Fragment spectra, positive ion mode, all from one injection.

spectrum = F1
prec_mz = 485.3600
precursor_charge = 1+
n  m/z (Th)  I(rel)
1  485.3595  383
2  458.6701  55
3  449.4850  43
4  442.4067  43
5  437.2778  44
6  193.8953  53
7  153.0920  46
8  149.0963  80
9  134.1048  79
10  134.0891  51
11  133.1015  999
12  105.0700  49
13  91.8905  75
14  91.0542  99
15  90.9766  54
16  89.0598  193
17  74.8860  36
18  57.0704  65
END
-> Ion C29H50NaO4+, likely [M+Na]+ of C29H50O4; structure open. Likely class: Prenol lipids. Another ion of the same compound would help confirm this. Estimated probability 0.86. Eluted at 384 s.
Peaks: 485.3595 C29H50NaO4+ (precursor); 153.0920 C9H13O2+; 149.0963 C10H13O+; 133.1015 C10H13+; 105.0700 C8H9+; 91.0542 C7H7+; 57.0704 C4H9+

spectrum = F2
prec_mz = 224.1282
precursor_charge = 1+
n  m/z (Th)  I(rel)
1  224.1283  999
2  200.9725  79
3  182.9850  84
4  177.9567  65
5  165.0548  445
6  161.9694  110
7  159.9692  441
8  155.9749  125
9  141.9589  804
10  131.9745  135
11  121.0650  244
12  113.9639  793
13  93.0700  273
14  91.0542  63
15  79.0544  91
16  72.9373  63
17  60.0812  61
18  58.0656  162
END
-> The ion is C12H18NO3+. A better scan would help confirm this. Much of the strong signal is not assigned to this ion. Eluted at 385 s.

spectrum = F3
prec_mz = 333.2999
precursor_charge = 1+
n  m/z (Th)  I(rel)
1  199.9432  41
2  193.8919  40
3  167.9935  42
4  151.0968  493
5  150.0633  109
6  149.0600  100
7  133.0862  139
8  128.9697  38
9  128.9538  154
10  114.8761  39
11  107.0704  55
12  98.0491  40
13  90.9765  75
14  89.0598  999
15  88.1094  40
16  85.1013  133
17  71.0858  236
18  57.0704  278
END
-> Tentatively 2-[2-(2-tridecoxyethoxy)ethoxy]ethanol, CCCCCCCCCCCCCOCCOCCOCCO or a related isomer (C19H40O4, [M+H]+). Likely class: Organooxygen compounds. Estimated probability 0.63. Eluted at 386 s.
Peaks: 151.0968 C6H15O4+; 107.0704 C4H11O3+; 85.1013 C6H13+; 71.0858 C5H11+; 57.0704 C4H9+
Possible structures for C19H40O4 [M+H]+ (probability): 2-[2-(2-tridecoxyethoxy)ethoxy]ethanol, CCCCCCCCCCCCCOCCOCCOCCO, p=63%; something else, p=37%

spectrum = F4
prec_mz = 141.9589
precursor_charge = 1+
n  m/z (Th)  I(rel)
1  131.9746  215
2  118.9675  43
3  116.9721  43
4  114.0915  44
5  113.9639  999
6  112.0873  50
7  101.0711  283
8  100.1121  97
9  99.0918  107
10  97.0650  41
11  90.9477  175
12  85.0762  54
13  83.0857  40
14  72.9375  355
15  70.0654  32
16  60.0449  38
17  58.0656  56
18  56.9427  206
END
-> Reads as iron adduct ion (FeC3H4NO2+). Estimated probability 0.97. Eluted at 388 s.

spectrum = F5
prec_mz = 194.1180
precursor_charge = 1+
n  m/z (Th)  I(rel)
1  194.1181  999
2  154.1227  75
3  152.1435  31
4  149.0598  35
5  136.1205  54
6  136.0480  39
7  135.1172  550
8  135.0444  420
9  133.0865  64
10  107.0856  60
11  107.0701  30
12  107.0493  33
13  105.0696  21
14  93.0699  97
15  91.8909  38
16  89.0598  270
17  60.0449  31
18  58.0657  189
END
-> Ion formula probably C11H16NO2+. Estimated probability 0.80. Eluted at 388 s.
Peaks: 194.1181 C11H16NO2+ (precursor); 149.0598 C9H9O2+ (C2H7N lost); 135.1172 C10H15+ (CHNO2 lost); 135.0444 C8H7O2+ (C3H9N lost); 107.0856 C8H11+ (C3H5NO2 lost); 107.0493 C7H7O+ (C4H9NO lost); 93.0699 C7H9+; 60.0449 C2H6NO+; 58.0657 C3H8N+
Possible structures (probability): (3-carboxyphenyl)methyl-trimethylazanium, C[N+](C)(C)Cc1cccc(C(=O)O)c1 as [M]+, p=30%; (4-carboxyphenyl)methyl-trimethylazanium, C[N+](C)(C)Cc1ccc(C(=O)O)cc1 as [M]+, p=17%; 1,3-Benzodioxolylbutanamine, CCC(N)Cc1ccc2c(c1)OCO2 as [M+H]+, p=7%; something else, p=46%

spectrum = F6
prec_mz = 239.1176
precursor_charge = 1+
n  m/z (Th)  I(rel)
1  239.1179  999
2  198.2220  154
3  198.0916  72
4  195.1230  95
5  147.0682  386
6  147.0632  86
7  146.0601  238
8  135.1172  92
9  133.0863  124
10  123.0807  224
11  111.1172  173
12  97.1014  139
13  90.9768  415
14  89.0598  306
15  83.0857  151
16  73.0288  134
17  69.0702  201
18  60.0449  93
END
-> Ion formula probably C15H15N2O+. The call may need more than this one scan. Eluted at 389 s.

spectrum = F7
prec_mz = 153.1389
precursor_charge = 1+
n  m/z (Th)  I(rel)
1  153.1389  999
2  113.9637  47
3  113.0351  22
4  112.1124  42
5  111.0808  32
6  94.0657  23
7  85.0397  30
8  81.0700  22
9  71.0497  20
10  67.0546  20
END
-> Ion formula probably C9H17N2+. Eluted at 390 s.

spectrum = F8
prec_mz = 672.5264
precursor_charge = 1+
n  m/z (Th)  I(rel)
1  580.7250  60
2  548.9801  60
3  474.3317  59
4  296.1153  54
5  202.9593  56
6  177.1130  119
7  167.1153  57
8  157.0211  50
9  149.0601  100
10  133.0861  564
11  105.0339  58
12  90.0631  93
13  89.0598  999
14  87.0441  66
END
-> Tentatively CCCCCCCCCCCCCCOCCOCCOCCOCCOCCOCCOCCOCCOCCOCCO or a related isomer (C34H70O11, [M+NH4]+). Likely class: Organooxygen compounds. Estimated probability 0.52. Eluted at 391 s.
Peaks: 177.1130 C8H17O4+; 149.0601 C9H9O2+; 133.0861 C6H13O3+; 105.0339 C7H5O+; 89.0598 C4H9O2+; 87.0441 C4H7O2+
Possible structures for C34H70O11 [M+NH4]+ (probability): CCCCCCCCCCCCCCOCCOCCOCCOCCOCCOCCOCCOCCOCCOCCO, p=52%; something else, p=48%

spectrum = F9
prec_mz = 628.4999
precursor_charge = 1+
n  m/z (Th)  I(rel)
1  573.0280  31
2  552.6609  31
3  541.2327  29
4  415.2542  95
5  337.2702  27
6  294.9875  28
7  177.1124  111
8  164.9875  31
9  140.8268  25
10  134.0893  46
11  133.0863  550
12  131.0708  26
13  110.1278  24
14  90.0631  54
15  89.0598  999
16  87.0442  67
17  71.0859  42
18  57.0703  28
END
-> Tentatively CCCCCCCCCCCCCCOCCOCCOCCOCCOCCOCCOCCOCCOCCO or a related isomer (C32H66O10, [M+NH4]+). Likely class: Organooxygen compounds. Estimated probability 0.64. Eluted at 392 s.
Peaks: 415.2542 C18H39O10+; 177.1124 C8H17O4+; 133.0863 C6H13O3+; 89.0598 C4H9O2+; 87.0442 C4H7O2+; 71.0859 C5H11+
Possible structures for C32H66O10 [M+NH4]+ (probability): CCCCCCCCCCCCCCOCCOCCOCCOCCOCCOCCOCCOCCOCCO, p=64%; something else, p=36%

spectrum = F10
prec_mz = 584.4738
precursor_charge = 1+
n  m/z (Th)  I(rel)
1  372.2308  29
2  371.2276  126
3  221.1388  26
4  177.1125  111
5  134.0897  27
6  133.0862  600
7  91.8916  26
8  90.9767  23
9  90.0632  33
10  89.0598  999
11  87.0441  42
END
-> Tentatively CCCCCCCCCCCCCCOCCOCCOCCOCCOCCOCCOCCOCCO or a related isomer (C30H62O9, [M+NH4]+). Likely class: Organooxygen compounds. Estimated probability 0.59. Eluted at 394 s.
Peaks: 371.2276 C16H35O9+; 177.1125 C8H17O4+; 133.0862 C6H13O3+; 89.0598 C4H9O2+; 87.0441 C4H7O2+
Possible structures for C30H62O9 [M+NH4]+ (probability): CCCCCCCCCCCCCCOCCOCCOCCOCCOCCOCCOCCOCCO, p=59%; something else, p=41%

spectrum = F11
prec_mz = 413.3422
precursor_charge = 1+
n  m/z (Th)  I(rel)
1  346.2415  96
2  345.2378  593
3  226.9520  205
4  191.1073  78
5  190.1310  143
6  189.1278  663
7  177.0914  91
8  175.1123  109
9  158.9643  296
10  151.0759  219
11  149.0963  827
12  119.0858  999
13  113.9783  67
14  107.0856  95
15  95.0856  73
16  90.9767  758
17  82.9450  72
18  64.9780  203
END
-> Ion C28H45O2+, likely [M+H]+ of C28H44O2; structure open. Likely class: Prenol lipids. A better scan would help confirm this. Estimated probability 0.81. Eluted at 394 s.
Peaks: 191.1073 C12H15O2+; 189.1278 C13H17O+; 177.0914 C11H13O2+; 175.1123 C12H15O+; 151.0759 C9H11O2+; 149.0963 C10H13O+; 119.0858 C9H11+; 107.0856 C8H11+; 95.0856 C7H11+
Possible structures for C28H44O2 [M+H]+ (probability): CC(C)=CCCC(C)CCCC(C)=CCCC1(C)CCc2cc(O)c(C)c(C)c2O1, p=22%; CC(=CCCC1(C)CCc2c(C)c(O)cc(C)c2O1)CCC=C(C)CCCC(C)C, p=18%; C=CC(C(C)CCC=C(C)CCCC(C)C)C1(C)CCc2c(C)c(O)cc(C)c2O1, p=3%; something else, p=57%

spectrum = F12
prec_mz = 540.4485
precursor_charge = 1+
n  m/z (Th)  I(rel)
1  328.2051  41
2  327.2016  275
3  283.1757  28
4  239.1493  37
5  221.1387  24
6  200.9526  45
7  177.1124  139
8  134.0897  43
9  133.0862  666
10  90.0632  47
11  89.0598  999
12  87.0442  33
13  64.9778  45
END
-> Tentatively CCCCCCCCCCCCCCOCCOCCOCCOCCOCCOCCOCCO or a related isomer (C28H58O8, [M+NH4]+). Likely class: Organooxygen compounds. Estimated probability 0.60. Eluted at 395 s.
Peaks: 327.2016 C14H31O8+
Possible structures for C28H58O8 [M+NH4]+ (probability): CCCCCCCCCCCCCCOCCOCCOCCOCCOCCOCCOCCO, p=60%; something else, p=40%

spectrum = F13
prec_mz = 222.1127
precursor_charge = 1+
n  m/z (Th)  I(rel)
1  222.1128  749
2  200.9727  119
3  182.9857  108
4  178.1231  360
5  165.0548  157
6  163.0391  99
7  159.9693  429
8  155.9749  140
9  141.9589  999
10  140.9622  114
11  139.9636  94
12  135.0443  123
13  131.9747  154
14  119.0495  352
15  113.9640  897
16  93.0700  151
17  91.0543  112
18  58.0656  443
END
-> Ion formula probably C12H16NO3+. Much of the strong signal is not assigned to this ion. Eluted at 396 s.

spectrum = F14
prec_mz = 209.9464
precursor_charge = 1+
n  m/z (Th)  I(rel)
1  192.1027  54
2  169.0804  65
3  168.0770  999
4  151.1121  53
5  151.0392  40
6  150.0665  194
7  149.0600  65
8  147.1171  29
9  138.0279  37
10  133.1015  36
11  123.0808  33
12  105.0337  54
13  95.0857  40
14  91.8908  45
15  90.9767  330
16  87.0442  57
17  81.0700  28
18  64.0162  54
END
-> No confident formula. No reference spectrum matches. Eluted at 398 s.

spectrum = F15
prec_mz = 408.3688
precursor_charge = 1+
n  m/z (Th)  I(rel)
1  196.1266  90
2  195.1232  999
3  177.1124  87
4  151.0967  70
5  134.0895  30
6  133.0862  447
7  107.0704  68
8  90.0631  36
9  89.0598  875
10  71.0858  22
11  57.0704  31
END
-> Tentatively 2-[2-[2-(2-tetradecoxyethoxy)ethoxy]ethoxy]ethanol, CCCCCCCCCCCCCCOCCOCCOCCOCCO or a related isomer (C22H46O5, [M+NH4]+). Likely class: Organooxygen compounds. Estimated probability 0.64. Eluted at 399 s.
Peaks: 195.1232 C8H19O5+; 151.0967 C6H15O4+; 107.0704 C4H11O3+
Possible structures for C22H46O5 [M+NH4]+ (probability): 2-[2-[2-(2-tetradecoxyethoxy)ethoxy]ethoxy]ethanol, CCCCCCCCCCCCCCOCCOCCOCCOCCO, p=64%; something else, p=36%

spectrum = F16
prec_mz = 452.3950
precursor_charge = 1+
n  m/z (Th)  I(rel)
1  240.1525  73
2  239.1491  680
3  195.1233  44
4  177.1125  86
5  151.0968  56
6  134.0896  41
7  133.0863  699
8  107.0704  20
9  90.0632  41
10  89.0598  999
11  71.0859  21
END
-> [M+NH4]+ of C24H50O6; probably CCCCCCCCCCCCCCOCCOCCOCCOCCOCCO or a near isomer. Likely class: Organooxygen compounds. Estimated probability 0.75. Eluted at 399 s.
Peaks: 239.1491 C10H23O6+; 195.1233 C8H19O5+; 151.0968 C6H15O4+
Possible structures for C24H50O6 [M+NH4]+ (probability): CCCCCCCCCCCCCCOCCOCCOCCOCCOCCO, p=75%; something else, p=25%

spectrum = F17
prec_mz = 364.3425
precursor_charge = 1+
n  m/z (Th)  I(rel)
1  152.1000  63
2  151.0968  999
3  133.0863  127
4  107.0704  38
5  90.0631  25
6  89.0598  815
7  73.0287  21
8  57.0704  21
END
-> Tentatively 2-[2-(2-tetradecoxyethoxy)ethoxy]ethanol, CCCCCCCCCCCCCCOCCOCCOCCO or a related isomer (C20H42O4, [M+NH4]+). Likely class: Organooxygen compounds. Estimated probability 0.59. Eluted at 400 s.
Peaks: 151.0968 C6H15O4+
Possible structures for C20H42O4 [M+NH4]+ (probability): 2-[2-(2-tetradecoxyethoxy)ethoxy]ethanol, CCCCCCCCCCCCCCOCCOCCOCCO, p=59%; something else, p=41%

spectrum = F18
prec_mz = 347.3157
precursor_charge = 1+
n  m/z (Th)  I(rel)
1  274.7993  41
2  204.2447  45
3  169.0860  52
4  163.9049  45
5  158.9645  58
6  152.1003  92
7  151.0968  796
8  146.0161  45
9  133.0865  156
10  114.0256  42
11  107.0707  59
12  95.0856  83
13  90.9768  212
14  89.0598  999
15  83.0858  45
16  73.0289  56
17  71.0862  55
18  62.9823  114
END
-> [M+H]+ of C20H42O4; probably 2-[2-(2-tetradecoxyethoxy)ethoxy]ethanol, CCCCCCCCCCCCCCOCCOCCOCCO or a near isomer. Likely class: Organooxygen compounds. Estimated probability 0.71. Eluted at 402 s.
Peaks: 151.0968 C6H15O4+; 107.0707 C4H11O3+; 95.0856 C7H11+; 83.0858 C6H11+; 73.0289 C3H5O2+; 71.0862 C5H11+
Possible structures for C20H42O4 [M+H]+ (probability): 2-[2-(2-tetradecoxyethoxy)ethoxy]ethanol, CCCCCCCCCCCCCCOCCOCCOCCO, p=71%; something else, p=29%

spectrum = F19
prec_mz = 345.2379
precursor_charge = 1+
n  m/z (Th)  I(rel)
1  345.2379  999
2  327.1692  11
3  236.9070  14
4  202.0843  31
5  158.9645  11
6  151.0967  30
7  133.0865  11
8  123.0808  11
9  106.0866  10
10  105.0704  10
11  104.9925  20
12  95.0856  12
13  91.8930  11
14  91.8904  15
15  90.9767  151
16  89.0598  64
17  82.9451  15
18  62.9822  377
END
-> By mass alone: 151.0967 C6H15O4+, 89.0598 C4H9O2+. Often a marker: 89.0598 (polyethylene glycol unit); isomers are possible. No confident formula. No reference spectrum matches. Eluted at 402 s.

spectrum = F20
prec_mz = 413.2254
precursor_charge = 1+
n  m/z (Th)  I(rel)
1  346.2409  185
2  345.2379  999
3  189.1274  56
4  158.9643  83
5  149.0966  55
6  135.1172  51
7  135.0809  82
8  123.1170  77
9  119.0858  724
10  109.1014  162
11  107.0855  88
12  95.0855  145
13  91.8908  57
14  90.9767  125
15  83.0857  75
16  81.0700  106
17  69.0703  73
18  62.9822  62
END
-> By mass alone: 149.0966 C10H13O+, 135.1172 C10H15+, 135.0809 C9H11O+, 123.1170 C9H15+, 119.0858 C9H11+, 109.1014 C8H13+, 107.0855 C8H11+, 95.0855 C7H11+, 83.0857 C6H11+, 81.0700 C6H9+, 69.0703 C5H9+. No confident formula. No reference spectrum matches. Eluted at 403 s.

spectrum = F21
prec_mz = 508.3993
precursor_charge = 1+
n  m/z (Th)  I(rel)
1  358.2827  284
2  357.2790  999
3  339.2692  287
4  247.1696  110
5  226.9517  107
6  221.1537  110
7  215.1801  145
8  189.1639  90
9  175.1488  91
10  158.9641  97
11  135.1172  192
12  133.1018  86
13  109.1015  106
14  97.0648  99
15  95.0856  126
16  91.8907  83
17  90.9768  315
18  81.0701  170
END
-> Ion C30H54NO5+, likely [M+NH4]+ of C30H50O5; structure open. Much of the strong signal is not assigned to this ion. Eluted at 404 s.

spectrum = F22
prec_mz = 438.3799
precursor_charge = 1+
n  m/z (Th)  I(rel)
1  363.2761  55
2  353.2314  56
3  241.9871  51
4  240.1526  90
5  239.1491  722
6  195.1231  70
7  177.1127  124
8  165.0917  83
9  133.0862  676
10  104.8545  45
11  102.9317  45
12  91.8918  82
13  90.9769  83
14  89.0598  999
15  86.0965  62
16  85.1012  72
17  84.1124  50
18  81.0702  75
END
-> Ion C23H52NO6+, likely [M+NH4]+ of C23H48O6; structure open. Likely class: Organooxygen compounds. Estimated probability 0.87. Eluted at 404 s.
Peaks: 239.1491 C10H23O6+; 195.1231 C8H19O5+; 165.0917 C10H13O2+; 85.1012 C6H13+; 81.0702 C6H9+
Possible structures for C23H48O6 [M+NH4]+ (probability): 2-[2-[2-[2-(2-tridecoxyethoxy)ethoxy]ethoxy]ethoxy]ethanol, CCCCCCCCCCCCCOCCOCCOCCOCCOCCO, p=13%; CCCCCCCCCCCC(C)OCCOCCOCCOCCOCCO (in silico), p=8%; CCCCCCCC(CCCCC)OCCOCCOCCOCCOCCO, p=3%; something else, p=76%

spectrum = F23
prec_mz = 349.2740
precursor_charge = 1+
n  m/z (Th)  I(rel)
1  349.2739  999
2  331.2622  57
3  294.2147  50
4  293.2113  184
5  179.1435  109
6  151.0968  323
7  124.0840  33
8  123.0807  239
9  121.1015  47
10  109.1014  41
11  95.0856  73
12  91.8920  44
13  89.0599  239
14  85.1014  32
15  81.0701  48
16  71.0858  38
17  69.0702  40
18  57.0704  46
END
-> Ion C22H37O3+, likely [M+H]+ of C22H36O3; structure open. Estimated probability 0.82. Eluted at 405 s.
Peaks: 349.2739 C22H37O3+ (precursor); 293.2113 C18H29O3+ (C4H8 lost); 179.1435 C12H19O+; 123.0807 C8H11O+; 121.1015 C9H13+; 109.1014 C8H13+; 95.0856 C7H11+; 85.1014 C6H13+; 81.0701 C6H9+; 71.0858 C5H11+; 69.0702 C5H9+; 57.0704 C4H9+
Possible structures for C22H36O3 [M+H]+ (probability): 12,15-Epoxy-13,14-dimethyleicosa-10,12,14-trienoic acid, CCCCCc1oc(C=CCCCCCCCCC(=O)O)c(C)c1C, p=29%; something else, p=71%

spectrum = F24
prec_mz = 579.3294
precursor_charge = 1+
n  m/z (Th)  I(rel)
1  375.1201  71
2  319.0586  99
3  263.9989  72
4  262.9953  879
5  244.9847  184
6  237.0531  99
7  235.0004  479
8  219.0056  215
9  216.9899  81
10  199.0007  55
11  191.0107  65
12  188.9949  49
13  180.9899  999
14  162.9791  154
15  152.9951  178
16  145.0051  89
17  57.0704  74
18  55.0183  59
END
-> Ion C28H52O10P+, likely [M+H]+ of C28H51O10P; structure open. Estimated probability 0.86. Eluted at 405 s.
Peaks: 262.9953 C8H8O8P+; 244.9847 C8H6O7P+; 237.0531 C8H14O6P+; 235.0004 C7H8O7P+; 219.0056 C7H8O6P+; 216.9899 C7H6O6P+; 199.0007 C4H8O7P+; 191.0107 C6H8O5P+; 188.9949 C6H6O5P+; 180.9899 C4H6O6P+; 162.9791 C4H4O5P+; 152.9951 C3H6O5P+; 145.0051 C5H6O3P+; 57.0704 C4H9+; 55.0183 C3H3O+
Possible structures for C28H51O10P [M+H]+ (probability): CCCCOC(=O)CC(C(=O)OCCCC)P(=O)(OCCCC)C(CC(=O)OCCCC)C(=O)OCCCC (in silico), p=18%; something else, p=82%

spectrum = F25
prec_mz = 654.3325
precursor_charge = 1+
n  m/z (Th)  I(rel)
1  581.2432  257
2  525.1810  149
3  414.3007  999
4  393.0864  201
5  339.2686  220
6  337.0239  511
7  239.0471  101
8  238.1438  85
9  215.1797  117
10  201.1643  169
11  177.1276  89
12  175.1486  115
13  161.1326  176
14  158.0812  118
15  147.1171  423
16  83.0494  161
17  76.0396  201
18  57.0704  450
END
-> Ion formula probably C33H54NO8P2+. Estimated probability 0.54. Eluted at 406 s.
Peaks: 581.2432 C29H43O8P2+ (C4H11N lost); 525.1810 C25H35O8P2+; 414.3007 C26H40NO3+; 393.0864 C15H23O8P2+; 339.2686 C24H35O+; 337.0239 C11H15O8P2+; 239.0471 C11H12O4P+; 238.1438 C13H20NO3+; 215.1797 C16H23+; 201.1643 C15H21+; 177.1276 C12H17O+; 175.1486 C13H19+; 161.1326 C12H17+; 158.0812 C7H12NO3+; 147.1171 C11H15+; 83.0494 C5H7O+; 57.0704 C4H9+

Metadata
Species: Homo sapiens
Mass spectrometer: Q Exactive
Study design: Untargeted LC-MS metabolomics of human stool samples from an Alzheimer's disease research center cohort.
Material: stool
Study: U19 Stanford ADRC Samples
